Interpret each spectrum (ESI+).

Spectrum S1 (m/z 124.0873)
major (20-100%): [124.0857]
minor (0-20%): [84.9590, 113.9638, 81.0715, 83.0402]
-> Tentative composition C6H10N3+. Elutes at 7.8 min.

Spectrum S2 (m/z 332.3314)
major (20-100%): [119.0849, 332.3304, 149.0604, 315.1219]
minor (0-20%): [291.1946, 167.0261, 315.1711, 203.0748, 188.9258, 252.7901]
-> Tentative composition C23H42N+. This scan alone may not settle the call. Some main peaks are unassigned, so the spectrum may be mixed. Elutes at 7.8 min.

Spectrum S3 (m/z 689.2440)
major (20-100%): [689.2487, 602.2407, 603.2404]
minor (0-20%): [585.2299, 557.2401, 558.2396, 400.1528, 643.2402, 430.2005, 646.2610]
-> Neutral losses: CH2O2 to 643.2402, C3H2O3 to 603.2404. Elutes at 7.9 min.

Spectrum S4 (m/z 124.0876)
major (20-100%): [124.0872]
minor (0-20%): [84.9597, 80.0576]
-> Tentative composition C6H10N3+. This scan alone may not settle the call. Elutes at 7.9 min.

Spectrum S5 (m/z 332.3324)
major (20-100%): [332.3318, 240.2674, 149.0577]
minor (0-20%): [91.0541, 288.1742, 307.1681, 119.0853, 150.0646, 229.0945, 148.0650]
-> Benzyl-dimethyl-tetradecylammonium, CCCCCCCCCCCCCC[N+](C)(C)Cc1ccccc1 or a close isomer (C23H42N, [M]+). Elutes at 8.0 min.

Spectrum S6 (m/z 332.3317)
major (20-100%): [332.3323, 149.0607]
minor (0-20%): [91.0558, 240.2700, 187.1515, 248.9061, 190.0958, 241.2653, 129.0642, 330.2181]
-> Tentative composition C23H42N+. Elutes at 8.0 min.

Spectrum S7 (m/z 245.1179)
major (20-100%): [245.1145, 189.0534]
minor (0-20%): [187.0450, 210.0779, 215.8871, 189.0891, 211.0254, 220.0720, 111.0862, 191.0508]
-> Ion formula C15H17O3+; adduct and structure open. This scan alone may not settle the call. Elutes at 8.0 min.

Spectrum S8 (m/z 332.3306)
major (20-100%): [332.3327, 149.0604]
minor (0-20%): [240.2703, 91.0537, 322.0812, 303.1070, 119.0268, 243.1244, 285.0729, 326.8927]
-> Tentative composition C23H42N+. Elutes at 8.0 min.

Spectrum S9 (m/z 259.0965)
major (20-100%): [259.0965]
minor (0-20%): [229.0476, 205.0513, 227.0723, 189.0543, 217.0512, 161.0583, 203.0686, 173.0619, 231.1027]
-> Likely formula C15H14O4 ([M+H]+, ion C15H15O4+). Elutes at 8.1 min.
Assigned peaks: 161.0583 C10H9O2+ (C5H6O2 lost); 189.0543 C11H9O3+ (C4H6O lost); 203.0686 C12H11O3+ (C3H4O lost); 217.0512 C12H9O4+ (C3H6 lost); 229.0476 C13H9O4+ (C2H6 lost); 231.1027 C14H15O3+ (CO lost); 259.0965 C15H15O4+ (precursor)
Possible structures for C15H14O4 [M+H]+ (probability): 24% Xanthoxyletin, COc1c2c(cc3oc(=O)ccc13)OC(C)(C)C=C2; 7% 5-Methoxyseselin, COc1cc2c(c3oc(=O)ccc13)C=CC(C)(C)O2; 69% something else

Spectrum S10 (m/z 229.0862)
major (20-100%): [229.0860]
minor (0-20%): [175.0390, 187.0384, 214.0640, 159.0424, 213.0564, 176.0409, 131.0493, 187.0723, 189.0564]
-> Likely formula C14H12O3 ([M+H]+, ion C14H13O3+). Likely class: Coumarins and derivatives. This scan alone may not settle the call. Elutes at 8.1 min.
Assigned peaks: 131.0493 C9H7O+ (C5H6O2 lost); 175.0390 C10H7O3+ (C4H6 lost); 187.0384 C11H7O3+ (C3H6 lost); 229.0860 C14H13O3+ (precursor)
Possible structures for C14H12O3 [M+H]+ (probability): 8% Seselin, CC1(C)C=Cc2c(ccc3ccc(=O)oc23)O1; 7% angenomalin, C=C(C)C1Cc2c(ccc3ccc(=O)oc23)O1; 85% something else

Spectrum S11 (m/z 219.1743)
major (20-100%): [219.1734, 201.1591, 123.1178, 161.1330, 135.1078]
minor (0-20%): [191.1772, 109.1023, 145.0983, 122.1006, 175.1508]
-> Ion formula C15H23O+; adduct and structure open. Elutes at 8.2 min.

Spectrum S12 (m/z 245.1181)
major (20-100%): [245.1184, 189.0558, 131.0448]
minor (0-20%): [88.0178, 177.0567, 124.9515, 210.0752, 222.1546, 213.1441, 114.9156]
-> [M+H]+ of C15H16O3; a weak lead is Osthole, COc1ccc2ccc(=O)oc2c1CC=C(C)C or something close to it. Elutes at 8.4 min.

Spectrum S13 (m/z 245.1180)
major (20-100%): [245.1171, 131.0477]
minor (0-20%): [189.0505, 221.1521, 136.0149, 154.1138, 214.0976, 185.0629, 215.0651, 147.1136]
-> [M+H]+ of C15H16O3; a weak lead is Osthole, COc1ccc2ccc(=O)oc2c1CC=C(C)C or something close to it. Elutes at 8.4 min.

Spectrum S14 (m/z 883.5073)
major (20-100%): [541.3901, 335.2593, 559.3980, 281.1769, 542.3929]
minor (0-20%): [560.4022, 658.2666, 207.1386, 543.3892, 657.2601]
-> Likely formula C46H74O16 ([M+H]+, ion C46H75O16+). Elutes at 8.5 min.
Assigned peaks: 207.1386 C13H19O2+; 335.2593 C21H35O3+; 543.3892 C30H55O8+; 559.3980 C34H55O6+

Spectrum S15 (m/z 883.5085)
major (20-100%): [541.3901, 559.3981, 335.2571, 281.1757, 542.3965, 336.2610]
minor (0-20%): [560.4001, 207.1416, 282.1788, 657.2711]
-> Likely formula C46H74O16 ([M+H]+, ion C46H75O16+). Elutes at 8.5 min.
Assigned peaks: 281.1757 C16H25O4+; 335.2571 C21H35O3+; 559.3981 C34H55O6+; 657.2711 C31H45O15+

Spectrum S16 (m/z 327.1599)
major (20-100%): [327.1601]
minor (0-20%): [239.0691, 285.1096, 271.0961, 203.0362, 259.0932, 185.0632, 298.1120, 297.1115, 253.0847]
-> Tentative composition C20H23O4+. Elutes at 8.5 min.

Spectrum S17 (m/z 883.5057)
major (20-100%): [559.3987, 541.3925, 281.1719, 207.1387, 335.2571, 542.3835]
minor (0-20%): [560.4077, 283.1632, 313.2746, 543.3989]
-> Tentative composition C46H75O16+. This scan alone may not settle the call. Elutes at 8.5 min.
Assigned peaks: 207.1387 C13H19O2+; 281.1719 C16H25O4+; 313.2746 C19H37O3+; 335.2571 C21H35O3+; 559.3987 C34H55O6+

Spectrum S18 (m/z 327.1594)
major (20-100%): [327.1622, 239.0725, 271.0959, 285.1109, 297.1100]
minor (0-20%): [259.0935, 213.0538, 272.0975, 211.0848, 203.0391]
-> Neutral losses: C3H6 to 285.1109, C4H8 to 271.0959. Elutes at 8.6 min.

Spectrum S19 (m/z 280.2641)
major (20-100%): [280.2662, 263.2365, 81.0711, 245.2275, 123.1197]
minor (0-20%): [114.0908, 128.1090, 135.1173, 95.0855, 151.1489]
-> Neutral losses: NH3 to 263.2365, H2O + NH3 to 245.2275. Formula candidates: C18H34NO+, score 0.88. The first would be C18H33NO as [M+H]+. Assuming C18H34NO+: peaks explained: 263.2365 C18H31O+, 245.2275 C18H29+, 151.1489 C11H19+, 135.1173 C10H15+, 114.0908 C6H12NO+, 95.0855 C7H11+, 81.0711 C6H9+. Elutes at 8.7 min.

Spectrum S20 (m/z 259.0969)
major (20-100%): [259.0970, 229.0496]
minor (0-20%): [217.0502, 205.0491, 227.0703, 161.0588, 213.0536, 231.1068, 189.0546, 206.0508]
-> Likely formula C15H14O4 ([M+H]+, ion C15H15O4+). Elutes at 8.7 min.
Assigned peaks: 161.0588 C10H9O2+ (C5H6O2 lost); 189.0546 C11H9O3+ (C4H6O lost); 205.0491 C11H9O4+ (C4H6 lost); 213.0536 C13H9O3+ (C2H6O lost); 217.0502 C12H9O4+ (C3H6 lost); 227.0703 C14H11O3+ (CH4O lost); 229.0496 C13H9O4+ (C2H6 lost); 259.0970 C15H15O4+ (precursor)

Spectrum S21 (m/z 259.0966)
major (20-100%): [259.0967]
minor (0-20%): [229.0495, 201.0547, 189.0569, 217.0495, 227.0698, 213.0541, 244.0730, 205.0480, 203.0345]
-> Likely formula C15H14O4 ([M+H]+, ion C15H15O4+). Elutes at 8.7 min.
Assigned peaks: 201.0547 C12H9O3+ (C3H6O lost); 203.0345 C11H7O4+ (C4H8 lost); 205.0480 C11H9O4+ (C4H6 lost); 213.0541 C13H9O3+ (C2H6O lost); 217.0495 C12H9O4+ (C3H6 lost); 227.0698 C14H11O3+ (CH4O lost); 229.0495 C13H9O4+ (C2H6 lost); 259.0967 C15H15O4+ (precursor)
Possible structures for C15H14O4 [M+H]+ (probability): 24% Xanthoxyletin, COc1c2c(cc3oc(=O)ccc13)OC(C)(C)C=C2; 7% 5-Methoxyseselin, COc1cc2c(c3oc(=O)ccc13)C=CC(C)(C)O2; 69% something else

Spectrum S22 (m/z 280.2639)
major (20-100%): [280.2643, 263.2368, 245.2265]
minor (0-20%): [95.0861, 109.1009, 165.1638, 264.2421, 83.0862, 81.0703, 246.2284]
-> Tentatively the lipid FA 18:2 amide (C18H33NO, [M+H]+). Elutes at 8.7 min.
Assigned peaks: 81.0703 C6H9+; 83.0862 C6H11+; 95.0861 C7H11+; 109.1009 C8H13+; 165.1638 C12H21+; 245.2265 C18H29+ (H2O + NH3 lost); 263.2368 C18H31O+ (NH3 lost); 280.2643 C18H34NO+ (precursor)

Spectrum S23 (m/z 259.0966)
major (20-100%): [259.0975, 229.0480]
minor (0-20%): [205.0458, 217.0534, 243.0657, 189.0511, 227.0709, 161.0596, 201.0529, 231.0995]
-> Likely formula C15H14O4 ([M+H]+, ion C15H15O4+). Elutes at 8.7 min.
Assigned peaks: 161.0596 C10H9O2+ (C5H6O2 lost); 201.0529 C12H9O3+ (C3H6O lost); 227.0709 C14H11O3+ (CH4O lost); 229.0480 C13H9O4+ (C2H6 lost); 231.0995 C14H15O3+ (CO lost); 243.0657 C14H11O4+ (CH4 lost); 259.0975 C15H15O4+ (precursor)
Possible structures for C15H14O4 [M+H]+ (probability): 7% 5-Methoxyseselin, COc1cc2c(c3oc(=O)ccc13)C=CC(C)(C)O2; 5% Alloxanthoxyletin, COc1cc2oc(=O)ccc2c2c1C=CC(C)(C)O2; 3% Xanthoxyletin, COc1c2c(cc3oc(=O)ccc13)OC(C)(C)C=C2; 85% something else

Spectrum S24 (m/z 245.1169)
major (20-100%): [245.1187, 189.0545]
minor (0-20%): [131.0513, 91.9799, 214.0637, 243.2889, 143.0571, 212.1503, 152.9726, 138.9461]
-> [M+H]+ of C15H16O3; a weak lead is Osthole, COc1ccc2ccc(=O)oc2c1CC=C(C)C or something close to it. Elutes at 8.7 min.

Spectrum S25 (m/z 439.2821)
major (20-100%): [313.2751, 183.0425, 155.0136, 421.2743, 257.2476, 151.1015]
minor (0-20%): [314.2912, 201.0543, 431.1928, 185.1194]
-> Tentative composition C21H44O7P+. Elutes at 8.7 min.

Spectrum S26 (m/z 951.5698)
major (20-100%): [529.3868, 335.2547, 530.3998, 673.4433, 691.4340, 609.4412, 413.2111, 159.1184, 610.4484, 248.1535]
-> Tentatively the lipid LPA 20:1 (C23H45O7P, [2M+Na]+). This ion alone may not settle the call. Elutes at 8.9 min.

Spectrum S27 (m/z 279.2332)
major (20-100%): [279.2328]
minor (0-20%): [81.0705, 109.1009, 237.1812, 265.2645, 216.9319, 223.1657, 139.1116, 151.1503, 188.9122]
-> Tentative composition C18H31O2+. Elutes at 9.0 min.

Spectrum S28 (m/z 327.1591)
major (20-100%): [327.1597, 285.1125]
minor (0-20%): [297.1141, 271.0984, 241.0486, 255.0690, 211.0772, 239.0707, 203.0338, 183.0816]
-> [M+H]+ of C20H22O4; a weak lead is Dentatin, C=CC(C)(C)c1c2c(c(OC)c3ccc(=O)oc13)C=CC(C)(C)O2 or something close to it. Elutes at 9.1 min.
Assigned peaks: 183.0816 C13H11O+; 203.0338 C11H7O4+; 239.0707 C15H11O3+ (C5H12O lost); 241.0486 C14H9O4+ (C6H14 lost); 271.0984 C16H15O4+ (C4H8 lost); 285.1125 C17H17O4+ (C3H6 lost); 297.1141 C18H17O4+ (C2H6 lost); 327.1597 C20H23O4+ (precursor)
Possible structures for C20H22O4 [M+H]+ (probability): 39% Dentatin, C=CC(C)(C)c1c2c(c(OC)c3ccc(=O)oc13)C=CC(C)(C)O2; 20% C=CC(C)(C)c1c(OC)c2c(c3ccc(=O)oc13)OC(C)(C)C=C2; 41% something else

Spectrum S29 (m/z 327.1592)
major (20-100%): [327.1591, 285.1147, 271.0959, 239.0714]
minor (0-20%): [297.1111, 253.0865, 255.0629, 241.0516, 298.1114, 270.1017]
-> Ion formula C20H23O4+; adduct and structure open. Elutes at 9.1 min.

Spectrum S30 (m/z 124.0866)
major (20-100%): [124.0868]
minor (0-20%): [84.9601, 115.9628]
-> Tentative composition C6H10N3+. This scan alone may not settle the call. Elutes at 9.1 min.

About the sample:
Species: Citrus sinensis
MS platform: maXis 4G
Study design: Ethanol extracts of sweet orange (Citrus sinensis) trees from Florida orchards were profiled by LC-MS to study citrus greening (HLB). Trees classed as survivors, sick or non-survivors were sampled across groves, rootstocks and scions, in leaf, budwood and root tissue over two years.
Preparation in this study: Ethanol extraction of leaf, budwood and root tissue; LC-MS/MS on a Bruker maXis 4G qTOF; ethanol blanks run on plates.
Disease rating: 4
Genotype: rootstock Swingle
Health: Sick
Strain: Valencia scion
Material: Leaf
Extract: ethanol
Setting: orchard grove
Title: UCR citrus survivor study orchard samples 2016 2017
